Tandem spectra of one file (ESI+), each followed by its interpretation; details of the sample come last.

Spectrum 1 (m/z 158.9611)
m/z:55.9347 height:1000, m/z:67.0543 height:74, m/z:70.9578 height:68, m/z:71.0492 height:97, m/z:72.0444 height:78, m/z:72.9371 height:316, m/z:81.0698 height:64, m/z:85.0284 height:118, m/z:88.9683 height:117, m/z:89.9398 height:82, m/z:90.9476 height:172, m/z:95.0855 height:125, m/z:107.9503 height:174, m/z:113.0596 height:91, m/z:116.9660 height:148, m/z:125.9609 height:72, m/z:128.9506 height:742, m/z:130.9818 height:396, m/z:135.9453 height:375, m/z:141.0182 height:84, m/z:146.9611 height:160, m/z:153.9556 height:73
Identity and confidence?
Reads as inorganic or metal-containing ion. Confidence 0.80. Retention time: 0.6 min.

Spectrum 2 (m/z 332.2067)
m/z:55.0546 height:73 label:C4H7+, m/z:57.0700 height:52 label:C4H9+, m/z:60.0445 height:45 label:C2H6NO+, m/z:70.0652 height:139 label:C4H8N+, m/z:71.0855 height:41 label:C5H11+, m/z:72.0808 height:1000 label:C4H10N+, m/z:84.0443 height:145 label:C4H6NO+, m/z:84.0807 height:110 label:C5H10N+, m/z:86.0963 height:199 label:C5H12N+, m/z:87.0997 height:49, m/z:129.1021 height:90, m/z:130.0498 height:145 label:C5H8NO3+, m/z:131.0536 height:63, m/z:136.0618 height:112, m/z:147.0763 height:186, m/z:148.0802 height:65, m/z:157.1332 height:50, m/z:171.1489 height:352, m/z:199.1442 height:219, m/z:233.1126 height:47, m/z:314.2764 height:67
Identity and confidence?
Ion formula probably C16H30NO6+. A better scan would help confirm this. Confidence 0.69. Retention time: 0.6 min.

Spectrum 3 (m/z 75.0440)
m/z:56.9650 height:103, m/z:57.0337 height:1000 label:C3H5O+ (H2O lost), m/z:58.0290 height:50, m/z:75.0440 height:148 label:precursor
Identity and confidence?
C3H7O2+; most likely C3H6O2 as [M+H]+. No structure assigned. Confidence 0.98. Retention time: 0.6 min.
Structure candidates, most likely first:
  propionate, CCC(=O)O as [M+H]+ 0.21
  Reuterin, O=CCCO as [M+H]+ 0.13
  Hydroxyacetone, CC(=O)CO as [M+H]+ 0.11
  Glycerol, OCC(O)CO as [M+H-H2O]+ 0.05
  something else 0.50

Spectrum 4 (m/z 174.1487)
m/z:56.0498 height:35, m/z:58.0654 height:182, m/z:59.0732 height:81, m/z:60.0810 height:349, m/z:69.0699 height:80 label:C5H9+, m/z:70.0651 height:31, m/z:72.0809 height:31, m/z:84.0444 height:41, m/z:84.0807 height:55, m/z:86.0963 height:155, m/z:90.9032 height:34, m/z:114.0547 height:45, m/z:118.0651 height:33, m/z:120.0237 height:36, m/z:128.0705 height:60, m/z:128.1068 height:94, m/z:132.1020 height:31, m/z:133.0075 height:154, m/z:146.0599 height:112, m/z:151.0179 height:50, m/z:156.0652 height:41, m/z:174.1487 height:1000 label:precursor
What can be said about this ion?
Ion formula probably C9H20NO2+. Another ion of the same compound would help confirm this. Confidence 0.89. Retention time: 0.6 min.

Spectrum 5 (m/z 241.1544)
m/z:55.0545 height:29 label:C4H7+, m/z:57.0701 height:24 label:C4H9+, m/z:58.0653 height:129 label:C3H8N+, m/z:67.0542 height:18 label:C5H7+, m/z:69.0699 height:32 label:C5H9+, m/z:70.0652 height:69 label:C4H8N+, m/z:72.0807 height:19 label:C4H10N+, m/z:79.0541 height:16 label:C6H7+, m/z:81.0699 height:33 label:C6H9+, m/z:83.0855 height:22 label:C6H11+, m/z:84.0443 height:76 label:C4H6NO+, m/z:84.0807 height:109 label:C5H10N+, m/z:86.0964 height:21 label:C5H12N+, m/z:93.0697 height:20 label:C7H9+, m/z:95.0854 height:20 label:C7H11+, m/z:110.0711 height:18, m/z:120.0805 height:31 label:C8H10N+, m/z:121.1008 height:15 label:C9H13+, m/z:128.1071 height:28 label:C7H14NO+, m/z:130.0862 height:31 label:C6H12NO2+, m/z:196.0966 height:41 label:C10H14NO3+ (C2H7N lost), m/z:241.1544 height:1000 label:precursor
Identity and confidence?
Ion formula probably C12H21N2O3+. Confidence 0.69. Retention time: 0.6 min.

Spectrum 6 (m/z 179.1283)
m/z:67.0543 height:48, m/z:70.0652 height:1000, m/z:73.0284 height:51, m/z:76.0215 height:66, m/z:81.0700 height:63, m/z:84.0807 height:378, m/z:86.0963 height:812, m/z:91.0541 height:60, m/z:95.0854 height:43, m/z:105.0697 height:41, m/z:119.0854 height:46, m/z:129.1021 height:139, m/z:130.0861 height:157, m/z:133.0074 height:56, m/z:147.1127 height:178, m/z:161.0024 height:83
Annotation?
By mass alone: 86.0963 C5H12N+, 84.0807 C5H10N+, 70.0652 C4H8N+. Possible markers: 86.0963 (leucine or isoleucine immonium), 84.0807 (lysine or pipecolate immonium), 70.0652 (proline immonium). Ranked ion formulas (unconfirmed): C9H15N4+ (62% of fragment height). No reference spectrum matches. Retention time: 0.6 min.

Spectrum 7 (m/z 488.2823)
m/z:60.0558 height:67, m/z:70.0652 height:401 label:C4H8N+, m/z:72.0807 height:55 label:C4H10N+, m/z:84.0443 height:144 label:C4H6NO+, m/z:84.0806 height:66 label:C5H10N+, m/z:86.0964 height:689 label:C5H12N+, m/z:102.0549 height:114 label:C4H8NO2+, m/z:112.0870 height:62 label:C5H10N3+, m/z:115.0866 height:60 label:C5H11N2O+, m/z:116.0704 height:114 label:C5H10NO2+, m/z:120.0805 height:72 label:C8H10N+, m/z:155.0815 height:42 label:C7H11N2O2+, m/z:156.1136 height:35 label:C7H14N3O+, m/z:157.1334 height:124 label:C8H17N2O+, m/z:158.0922 height:85 label:C6H12N3O2+, m/z:173.0921 height:68 label:C7H13N2O3+, m/z:175.1187 height:183 label:C6H15N4O2+, m/z:185.1288 height:35 label:C9H17N2O2+, m/z:488.2835 height:1000 label:precursor
Annotation?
Ion formula C20H38N7O7+; adduct and structure open. A better scan would help confirm this. Confidence 0.91. Retention time: 0.7 min.

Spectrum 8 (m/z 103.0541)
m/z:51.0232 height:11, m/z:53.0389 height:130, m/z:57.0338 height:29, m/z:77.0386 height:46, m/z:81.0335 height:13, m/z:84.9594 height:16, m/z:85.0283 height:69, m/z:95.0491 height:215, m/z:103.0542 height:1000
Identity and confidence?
Ion formula C8H7+; adduct and structure open. May be an in-source fragment. Retention time: 0.7 min.

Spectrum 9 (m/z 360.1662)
m/z:70.0651 height:87 label:C4H8N+, m/z:72.0809 height:103 label:C4H10N+, m/z:74.0599 height:57 label:C3H8NO+, m/z:83.0603 height:146 label:C4H7N2+, m/z:84.0443 height:46 label:C4H6NO+, m/z:84.0808 height:60 label:C5H10N+, m/z:86.0963 height:61 label:C5H12N+, m/z:93.0448 height:51 label:C5H5N2+, m/z:110.0712 height:1000 label:C5H8N3+, m/z:120.0806 height:253 label:C8H10N+, m/z:166.0864 height:81 label:C9H12NO2+, m/z:212.1181 height:63 label:C13H14N3+, m/z:257.1394 height:116 label:C14H17N4O+, m/z:285.1342 height:169 label:C15H17N4O2+ (C2H5NO2 lost), m/z:360.1649 height:184 label:precursor
Which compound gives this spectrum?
Likely NC(Cc1cnc[nH]1)C(=O)NC(Cc1ccccc1)C(=O)NCC(=O)O or a close isomer (C17H21N5O4, [M+H]+). Class: Polypeptides. Confidence 0.76. Retention time: 0.7 min.
Structure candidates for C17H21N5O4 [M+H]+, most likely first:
  NC(Cc1cnc[nH]1)C(=O)NC(Cc1ccccc1)C(=O)NCC(=O)O 0.76
  something else 0.24

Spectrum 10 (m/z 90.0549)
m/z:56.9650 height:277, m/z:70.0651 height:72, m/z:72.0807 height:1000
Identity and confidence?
Ion formula C3H8NO2+; adduct and structure open. Much of the strong signal is not assigned to this ion. Retention time: 0.7 min.

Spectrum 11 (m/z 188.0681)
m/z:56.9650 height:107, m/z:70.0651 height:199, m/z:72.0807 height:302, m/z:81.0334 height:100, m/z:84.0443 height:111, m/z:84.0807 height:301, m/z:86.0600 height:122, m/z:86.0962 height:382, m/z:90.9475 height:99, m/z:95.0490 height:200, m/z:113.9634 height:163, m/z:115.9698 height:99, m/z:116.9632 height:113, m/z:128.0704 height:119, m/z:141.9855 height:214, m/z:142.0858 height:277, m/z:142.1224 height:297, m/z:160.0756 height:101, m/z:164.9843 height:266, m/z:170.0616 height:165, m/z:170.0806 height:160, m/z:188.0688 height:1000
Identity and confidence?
Ion formula probably C9H11NNaO2+. Another ion of the same compound would help confirm this. Retention time: 0.7 min.

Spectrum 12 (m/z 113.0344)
m/z:53.0025 height:17 label:C3HO+ (CH4N2O lost), m/z:67.0543 height:37, m/z:69.0335 height:238, m/z:70.0287 height:406 label:C3H4NO+ (HNCO lost), m/z:95.0239 height:34 label:C4H3N2O+ (H2O lost), m/z:96.0079 height:255 label:C4H2NO2+ (NH3 lost), m/z:96.0444 height:17, m/z:113.0344 height:1000 label:precursor
Identity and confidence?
Tentatively Uracil, O=c1cc[nH]c(=O)[nH]1 or a related isomer (C4H4N2O2, [M+H]+). Class: Diazines. Confidence 0.58. Retention time: 0.7 min.
Structure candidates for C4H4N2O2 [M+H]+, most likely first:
  Uracil, O=c1cc[nH]c(=O)[nH]1 0.40
  something else 0.60

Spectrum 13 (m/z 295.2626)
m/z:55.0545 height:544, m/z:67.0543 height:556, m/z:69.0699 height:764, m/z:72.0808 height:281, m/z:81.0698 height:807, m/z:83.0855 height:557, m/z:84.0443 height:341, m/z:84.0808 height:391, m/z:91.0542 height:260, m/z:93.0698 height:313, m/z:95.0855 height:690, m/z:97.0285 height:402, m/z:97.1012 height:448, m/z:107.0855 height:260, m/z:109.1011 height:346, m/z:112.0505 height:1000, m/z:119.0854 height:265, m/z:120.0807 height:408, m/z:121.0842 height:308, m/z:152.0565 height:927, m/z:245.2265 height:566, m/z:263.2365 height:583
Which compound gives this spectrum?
Neutral losses: CH4O to 263.2365. By mass alone: 109.1011 C8H13+, 107.0855 C8H11+, 97.1012 C7H13+, 97.0285 C5H5O2+, 95.0855 C7H11+, 93.0698 C7H9+, 91.0542 C7H7+, 84.0808 C5H10N+, 84.0443 C4H6NO+, 83.0855 C6H11+, 81.0698 C6H9+, 72.0808 C4H10N+, 69.0699 C5H9+, 67.0543 C5H7+, 55.0545 C4H7+. Possible markers: 91.0542 (benzyl or tropylium), 84.0808 (lysine or pipecolate immonium), 84.0443 (glutamate or glutamine fragment). Formula: undetermined. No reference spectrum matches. Retention time: 0.7 min.

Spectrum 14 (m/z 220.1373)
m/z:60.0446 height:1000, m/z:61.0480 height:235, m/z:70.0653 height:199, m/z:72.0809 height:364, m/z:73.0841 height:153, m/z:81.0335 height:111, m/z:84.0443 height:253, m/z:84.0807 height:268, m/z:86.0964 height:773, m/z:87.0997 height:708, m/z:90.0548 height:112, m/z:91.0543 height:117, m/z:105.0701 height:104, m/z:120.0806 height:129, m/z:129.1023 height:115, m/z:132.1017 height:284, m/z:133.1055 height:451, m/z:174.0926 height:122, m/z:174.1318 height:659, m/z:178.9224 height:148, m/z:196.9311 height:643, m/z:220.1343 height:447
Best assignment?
Tentatively Leu-Ser, CC(C)CC(N)C(=O)NC(CO)C(=O)O or a related isomer (C9H18N2O4, [M+H]+). What was isolated is the M+1 isotope of that ion. Confidence 0.51. Retention time: 0.7 min.

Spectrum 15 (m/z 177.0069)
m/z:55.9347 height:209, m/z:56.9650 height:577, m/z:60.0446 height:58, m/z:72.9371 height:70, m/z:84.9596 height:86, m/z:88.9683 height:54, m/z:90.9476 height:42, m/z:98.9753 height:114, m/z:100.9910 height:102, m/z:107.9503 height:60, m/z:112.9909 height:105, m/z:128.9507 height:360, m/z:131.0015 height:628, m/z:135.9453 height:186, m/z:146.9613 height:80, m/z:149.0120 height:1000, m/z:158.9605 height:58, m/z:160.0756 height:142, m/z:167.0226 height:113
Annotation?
Reads as inorganic or metal-containing ion. Confidence 0.80. Retention time: 0.8 min.

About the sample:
Acquired on: Q Exactive
Preparation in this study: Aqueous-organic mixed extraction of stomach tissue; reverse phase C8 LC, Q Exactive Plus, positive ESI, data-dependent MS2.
Run type: pooled QC
Method: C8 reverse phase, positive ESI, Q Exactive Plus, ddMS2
Study: Mice GIMap Stomach Positive
